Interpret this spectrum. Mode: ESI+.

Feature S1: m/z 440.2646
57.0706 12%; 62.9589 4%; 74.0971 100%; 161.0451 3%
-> Ion formula probably C23H38NO7+. (p = 0.51). Elutes at 7.1 min.
Structure candidates for C23H37NO7 [M+H]+, most likely first: CC(C)CNC(=O)CCC(=O)OC1OC2OC3(C)CCC4C(C)CCC(C1C)C24OO3 (0.28) | something else (0.72)

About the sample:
Source given for the study: environmental samples
Instrument: Q Exactive HF
Preparation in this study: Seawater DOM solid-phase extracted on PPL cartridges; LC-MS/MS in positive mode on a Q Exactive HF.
Sample metadata: setting: ocean cast 12; method: LC-MS/MS positive mode, Q Exactive HF; material: seawater dissolved organic matter; extract: PPL solid-phase extraction
Project: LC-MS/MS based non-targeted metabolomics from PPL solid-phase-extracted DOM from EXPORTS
